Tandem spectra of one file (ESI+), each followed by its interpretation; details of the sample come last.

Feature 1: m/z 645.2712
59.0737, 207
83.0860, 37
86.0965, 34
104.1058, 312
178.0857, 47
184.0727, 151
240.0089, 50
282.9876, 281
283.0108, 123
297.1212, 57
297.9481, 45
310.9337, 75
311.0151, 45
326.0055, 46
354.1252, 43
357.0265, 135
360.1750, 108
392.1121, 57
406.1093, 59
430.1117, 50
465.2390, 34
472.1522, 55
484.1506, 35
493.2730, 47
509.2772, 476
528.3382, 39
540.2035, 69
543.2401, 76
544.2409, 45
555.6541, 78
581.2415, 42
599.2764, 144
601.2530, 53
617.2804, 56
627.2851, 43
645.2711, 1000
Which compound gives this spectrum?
Small ions: 104.1058 C5H14NO+, 86.0965 C5H12N+, 83.0860 C6H11+.

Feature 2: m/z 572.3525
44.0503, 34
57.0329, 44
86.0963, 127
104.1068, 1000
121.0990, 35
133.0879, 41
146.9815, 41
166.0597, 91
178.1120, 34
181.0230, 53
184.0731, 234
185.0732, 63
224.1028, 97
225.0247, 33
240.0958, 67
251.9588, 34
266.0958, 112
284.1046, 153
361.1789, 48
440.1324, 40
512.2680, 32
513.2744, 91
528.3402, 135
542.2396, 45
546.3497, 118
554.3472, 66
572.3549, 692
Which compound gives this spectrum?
Small ions: 104.1068 C5H14NO+, 86.0963 C5H12N+.

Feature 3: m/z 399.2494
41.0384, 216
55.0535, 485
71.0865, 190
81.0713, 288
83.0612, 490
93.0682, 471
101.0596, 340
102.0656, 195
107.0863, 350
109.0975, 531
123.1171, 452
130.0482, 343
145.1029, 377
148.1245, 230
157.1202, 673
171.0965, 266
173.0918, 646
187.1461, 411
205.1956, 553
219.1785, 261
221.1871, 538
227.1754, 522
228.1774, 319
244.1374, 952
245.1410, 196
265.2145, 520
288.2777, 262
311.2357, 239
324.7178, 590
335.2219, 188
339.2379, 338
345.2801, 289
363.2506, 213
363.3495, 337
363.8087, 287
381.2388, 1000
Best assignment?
Losses from the precursor: H2O to 381.2388. Small ions: 123.1171 C9H15+, 107.0863 C8H11+, 83.0612 C4H7N2+, 71.0865 C5H11+, 55.0535 C4H7+, 41.0384 C3H5+.

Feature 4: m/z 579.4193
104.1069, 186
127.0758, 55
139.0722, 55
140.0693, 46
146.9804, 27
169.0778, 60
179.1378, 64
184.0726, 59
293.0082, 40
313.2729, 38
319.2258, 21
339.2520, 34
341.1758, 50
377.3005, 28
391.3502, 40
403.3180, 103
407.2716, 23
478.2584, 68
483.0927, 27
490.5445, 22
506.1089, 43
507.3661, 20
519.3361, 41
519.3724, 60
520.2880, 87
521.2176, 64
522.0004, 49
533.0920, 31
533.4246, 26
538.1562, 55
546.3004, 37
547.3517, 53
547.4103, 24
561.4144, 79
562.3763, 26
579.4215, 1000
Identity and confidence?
Small ions: 127.0758 C7H11O2+, 104.1069 C5H14NO+.

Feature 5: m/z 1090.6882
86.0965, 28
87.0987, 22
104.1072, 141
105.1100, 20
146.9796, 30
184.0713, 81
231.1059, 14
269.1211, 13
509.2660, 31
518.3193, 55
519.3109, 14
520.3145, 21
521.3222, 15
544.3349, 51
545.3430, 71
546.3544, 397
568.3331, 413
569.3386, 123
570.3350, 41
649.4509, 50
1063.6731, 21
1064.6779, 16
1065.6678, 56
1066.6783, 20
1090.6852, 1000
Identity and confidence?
Small ions: 104.1072 C5H14NO+, 86.0965 C5H12N+.

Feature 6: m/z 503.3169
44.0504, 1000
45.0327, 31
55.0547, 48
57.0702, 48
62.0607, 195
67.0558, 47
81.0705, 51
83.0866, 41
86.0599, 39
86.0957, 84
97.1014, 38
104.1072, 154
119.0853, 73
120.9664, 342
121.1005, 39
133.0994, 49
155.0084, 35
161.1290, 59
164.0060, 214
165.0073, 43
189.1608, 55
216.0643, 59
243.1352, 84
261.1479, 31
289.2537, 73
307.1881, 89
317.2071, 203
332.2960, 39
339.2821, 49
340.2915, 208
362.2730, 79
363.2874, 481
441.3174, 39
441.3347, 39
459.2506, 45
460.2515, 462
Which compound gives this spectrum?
Small ions: 119.0853 C9H11+, 104.1072 C5H14NO+, 86.0957 C5H12N+, 81.0705 C6H9+, 62.0607 C2H8NO+, 44.0504 C2H6N+.

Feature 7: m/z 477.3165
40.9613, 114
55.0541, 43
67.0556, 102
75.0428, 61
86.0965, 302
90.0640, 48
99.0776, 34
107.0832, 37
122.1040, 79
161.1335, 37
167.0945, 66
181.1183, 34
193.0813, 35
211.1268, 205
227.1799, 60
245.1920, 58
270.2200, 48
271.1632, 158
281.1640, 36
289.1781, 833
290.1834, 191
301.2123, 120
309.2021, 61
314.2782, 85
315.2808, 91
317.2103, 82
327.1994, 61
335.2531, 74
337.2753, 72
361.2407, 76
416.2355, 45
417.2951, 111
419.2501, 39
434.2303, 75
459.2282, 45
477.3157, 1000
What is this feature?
Losses from the precursor: C2H4O2 to 417.2951. Small ions: 86.0965 C5H12N+, 75.0428 C3H7O2+, 55.0541 C4H7+.

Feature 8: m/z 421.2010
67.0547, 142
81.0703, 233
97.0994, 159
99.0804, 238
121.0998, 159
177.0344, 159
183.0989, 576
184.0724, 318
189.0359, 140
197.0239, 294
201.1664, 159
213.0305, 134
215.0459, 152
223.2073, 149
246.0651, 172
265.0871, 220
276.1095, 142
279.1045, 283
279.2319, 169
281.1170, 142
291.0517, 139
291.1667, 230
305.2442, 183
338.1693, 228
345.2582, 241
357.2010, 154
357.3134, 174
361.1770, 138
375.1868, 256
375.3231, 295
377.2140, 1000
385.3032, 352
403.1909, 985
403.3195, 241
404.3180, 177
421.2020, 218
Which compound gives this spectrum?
Losses from the precursor: H2O to 403.1909, C2H4O2 to 361.1770. Small ions: 81.0703 C6H9+, 67.0547 C5H7+.

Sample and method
Species: Homo sapiens
Instrument: 6545 Q-TOF LC/MS
Study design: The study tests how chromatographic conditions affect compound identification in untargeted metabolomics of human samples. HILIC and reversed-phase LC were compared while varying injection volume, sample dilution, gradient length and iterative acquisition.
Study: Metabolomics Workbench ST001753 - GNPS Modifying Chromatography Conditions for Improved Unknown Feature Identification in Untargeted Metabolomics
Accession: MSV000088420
